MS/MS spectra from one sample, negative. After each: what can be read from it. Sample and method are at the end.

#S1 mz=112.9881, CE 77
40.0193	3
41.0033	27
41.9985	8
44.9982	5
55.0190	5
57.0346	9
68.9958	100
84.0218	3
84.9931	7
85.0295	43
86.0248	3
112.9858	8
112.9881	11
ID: Likely formula C4H2O4 ([M-H]-, ion C4HO4-). The spectrum may be mixed. Eluted at 2.1 min.

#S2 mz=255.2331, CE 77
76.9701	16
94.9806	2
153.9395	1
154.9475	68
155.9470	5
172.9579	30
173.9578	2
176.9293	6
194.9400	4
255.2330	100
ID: Composition C16H31O2-; not identified further. Much of the strong signal is not assigned to this ion. Eluted at 2.1 min.

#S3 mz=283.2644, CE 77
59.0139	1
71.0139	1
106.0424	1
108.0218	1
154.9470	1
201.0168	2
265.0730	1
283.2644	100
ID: Likely formula C18H36O2 ([M-H]-, ion C18H35O2-). Eluted at 2.1 min.

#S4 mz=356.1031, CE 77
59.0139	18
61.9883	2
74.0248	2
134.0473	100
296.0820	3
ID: [M+CH3COO]- of C11H15N5O3S, probably 5'-methylthioadenosine, CSCC1OC(n2cnc3c(N)ncnc32)C(O)C1O. Eluted at 2.1 min.
Peak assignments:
  m/z 134.0473 C5H4N5- deprotonated adenine
  m/z 59.0139 C2H3O2-
Possible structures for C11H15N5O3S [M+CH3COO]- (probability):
  5'-methylthioadenosine, CSCC1OC(n2cnc3c(N)ncnc32)C(O)C1O, p=0.81
  something else, p=0.19

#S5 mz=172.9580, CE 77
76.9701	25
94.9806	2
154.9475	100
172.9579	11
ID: Likely inorganic or metal-containing ion. Eluted at 2.1 min.

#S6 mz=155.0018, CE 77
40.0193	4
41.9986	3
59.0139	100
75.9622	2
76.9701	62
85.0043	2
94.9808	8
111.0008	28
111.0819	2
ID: [M+CH3COO]- of CH4O3S; best candidate, uncertain: Methanesulfonic acid, CS(=O)(=O)O. Another ion of the same compound would help confirm this. Eluted at 2.1 min.
Peak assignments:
  m/z 94.9808 CH3O3S- (C2H4O2 lost)
  m/z 76.9701 CHO2S- (C2H6O3 lost)
  m/z 59.0139 C2H3O2- (CH4O3S lost)

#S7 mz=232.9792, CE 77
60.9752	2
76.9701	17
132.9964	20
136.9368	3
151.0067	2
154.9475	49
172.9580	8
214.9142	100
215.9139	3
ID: Likely inorganic or metal-containing ion. The spectrum may be mixed. Eluted at 2.1 min.

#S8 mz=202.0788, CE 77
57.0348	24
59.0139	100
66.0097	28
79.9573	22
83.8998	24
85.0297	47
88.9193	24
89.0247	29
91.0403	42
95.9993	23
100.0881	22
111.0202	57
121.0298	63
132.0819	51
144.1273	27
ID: Small ions: 100.0881 C4H10N3-. Eluted at 2.1 min.

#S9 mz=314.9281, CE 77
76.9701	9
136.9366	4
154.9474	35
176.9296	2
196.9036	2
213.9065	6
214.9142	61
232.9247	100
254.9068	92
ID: Likely inorganic or metal-containing ion. Eluted at 2.1 min.

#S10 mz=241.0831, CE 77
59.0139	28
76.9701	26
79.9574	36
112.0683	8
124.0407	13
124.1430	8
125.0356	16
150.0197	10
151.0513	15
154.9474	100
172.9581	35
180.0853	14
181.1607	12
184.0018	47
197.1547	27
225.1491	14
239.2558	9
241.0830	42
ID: Composition C10H13N2O5-; not identified further. Eluted at 2.1 min.

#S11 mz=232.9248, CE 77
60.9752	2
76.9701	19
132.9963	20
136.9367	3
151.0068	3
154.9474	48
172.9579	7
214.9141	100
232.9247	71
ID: Likely inorganic or metal-containing ion. Eluted at 2.1 min.

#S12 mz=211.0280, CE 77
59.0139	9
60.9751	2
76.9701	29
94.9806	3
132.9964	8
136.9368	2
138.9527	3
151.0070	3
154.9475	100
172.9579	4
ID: Likely inorganic or metal-containing ion. The spectrum may be mixed. Eluted at 2.1 min.

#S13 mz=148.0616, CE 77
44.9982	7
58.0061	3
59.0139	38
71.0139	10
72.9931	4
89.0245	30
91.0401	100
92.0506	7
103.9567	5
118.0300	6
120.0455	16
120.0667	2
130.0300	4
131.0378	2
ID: Likely formula C5H11NO4 ([M-H]-, ion C5H10NO4-). Eluted at 2.1 min.
Peak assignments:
  m/z 91.0401 C3H7O3- (C2H3NO lost)
  m/z 89.0245 C3H5O3- (C2H5NO lost)
  m/z 72.9931 C2HO3- (C3H9NO lost)
  m/z 71.0139 C3H3O2- (C2H7NO2 lost)
  m/z 59.0139 C2H3O2- (C3H7NO2 lost)
  m/z 44.9982 CHO2- (C4H9NO2 lost)
Possible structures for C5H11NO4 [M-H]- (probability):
  N-(2,3-dihydroxypropoxymethyl)formamide, O=CNCOCC(O)CO, p=0.17
  2,3-dihydroxypropyl N-methylcarbamate, CNC(=O)OCC(O)CO, p=0.06
  1,3-dihydroxypropan-2-yl N-methylcarbamate, CNC(=O)OC(CO)CO, p=0.06
  something else, p=0.71

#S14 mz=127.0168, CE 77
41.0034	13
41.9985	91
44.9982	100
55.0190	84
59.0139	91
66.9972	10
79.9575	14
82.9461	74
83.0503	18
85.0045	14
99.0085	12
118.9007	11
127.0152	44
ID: [M+Cl]- of C3H8O3, probably Glycerol, OCC(O)CO. Eluted at 2.1 min.
Peak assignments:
  m/z 59.0139 C2H3O2- (CH5ClO lost)
  m/z 55.0190 C3H3O- (H5ClO2 lost)
  m/z 44.9982 CHO2- (C2H7ClO lost)
  m/z 41.0034 C2HO- (CH7ClO2 lost)
Possible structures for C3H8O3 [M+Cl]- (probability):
  Glycerol, OCC(O)CO, p=0.75
  something else, p=0.25

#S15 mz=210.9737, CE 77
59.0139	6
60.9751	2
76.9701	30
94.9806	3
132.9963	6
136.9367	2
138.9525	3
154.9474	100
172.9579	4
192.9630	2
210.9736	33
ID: Likely inorganic or metal-containing ion. Eluted at 2.2 min.

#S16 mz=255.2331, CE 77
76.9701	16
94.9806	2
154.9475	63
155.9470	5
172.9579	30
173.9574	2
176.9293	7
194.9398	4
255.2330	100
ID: Composition C16H31O2-; not identified further. Much of the strong signal is not assigned to this ion. Eluted at 2.2 min.

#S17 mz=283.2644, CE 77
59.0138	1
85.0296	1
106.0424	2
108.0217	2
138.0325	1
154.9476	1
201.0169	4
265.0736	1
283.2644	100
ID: Composition C18H35O2-; not identified further. Eluted at 2.2 min.

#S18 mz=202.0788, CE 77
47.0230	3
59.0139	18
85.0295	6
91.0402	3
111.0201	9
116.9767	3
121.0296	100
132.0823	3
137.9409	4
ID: Unassigned. Eluted at 2.2 min.

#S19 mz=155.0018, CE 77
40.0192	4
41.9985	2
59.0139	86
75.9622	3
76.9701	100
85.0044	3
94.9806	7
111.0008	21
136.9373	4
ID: Ion formula probably C3H7O5S-. The call may need more than this one scan. Eluted at 2.2 min.
Peak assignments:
  m/z 94.9806 CH3O3S- (C2H4O2 lost)
  m/z 76.9701 CHO2S- (C2H6O3 lost)
  m/z 59.0139 C2H3O2- (CH4O3S lost)
Possible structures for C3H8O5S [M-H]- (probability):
  LLQ, O=S(=O)(O)CC(O)CO, p=0.45
  2,2-dihydroxypropane-1-sulfonic acid, CC(O)(O)CS(=O)(=O)O, p=0.03
  something else, p=0.52

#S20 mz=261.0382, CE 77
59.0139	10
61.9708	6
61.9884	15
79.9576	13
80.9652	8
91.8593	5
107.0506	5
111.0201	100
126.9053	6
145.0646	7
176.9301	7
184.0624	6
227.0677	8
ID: Small ions: 111.0201 C4H3N2O2-, 107.0506 C7H7O-, 59.0139 C2H3O2-. Eluted at 2.2 min.

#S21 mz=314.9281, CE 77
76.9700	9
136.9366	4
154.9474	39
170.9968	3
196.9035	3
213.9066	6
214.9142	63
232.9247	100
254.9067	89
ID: Likely inorganic or metal-containing ion. Eluted at 2.2 min.

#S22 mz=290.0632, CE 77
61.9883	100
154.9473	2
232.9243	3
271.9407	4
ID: Tentative formulas, best first: C9H12N3O8-, score 0.51. Eluted at 2.2 min.

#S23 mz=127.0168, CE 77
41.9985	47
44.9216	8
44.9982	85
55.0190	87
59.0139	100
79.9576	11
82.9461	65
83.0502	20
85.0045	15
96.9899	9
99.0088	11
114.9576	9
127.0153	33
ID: [M+Cl]- of C3H8O3, probably Glycerol, OCC(O)CO. Eluted at 2.2 min.
Peak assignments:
  m/z 59.0139 C2H3O2- (CH5ClO lost)
  m/z 55.0190 C3H3O- (H5ClO2 lost)
  m/z 44.9982 CHO2- (C2H7ClO lost)
Possible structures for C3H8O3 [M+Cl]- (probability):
  Glycerol, OCC(O)CO, p=0.75
  something else, p=0.25

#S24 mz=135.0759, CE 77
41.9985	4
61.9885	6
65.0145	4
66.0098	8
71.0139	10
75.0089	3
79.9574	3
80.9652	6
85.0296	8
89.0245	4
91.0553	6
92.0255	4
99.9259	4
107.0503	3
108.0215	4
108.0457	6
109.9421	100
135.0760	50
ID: No annotation. Eluted at 2.2 min.

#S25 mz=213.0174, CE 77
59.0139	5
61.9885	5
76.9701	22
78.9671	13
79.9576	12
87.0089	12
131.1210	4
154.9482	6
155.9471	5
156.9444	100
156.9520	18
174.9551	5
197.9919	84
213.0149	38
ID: Likely inorganic or metal-containing ion. Eluted at 2.2 min.

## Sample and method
Species: Mus musculus
MS platform: Thermo orbitrap exploris 240
This injection: treatment: 13C-labelled BCAA (Leu, Ile, Val) tracer; genotype: MBC knockout; time: 24 h; material: differentiated brown adipocytes; chromatography: HILIC; ACQUITY UPLC BEH Amide (100 × 2.1mm, 1.7um); Cell
Project: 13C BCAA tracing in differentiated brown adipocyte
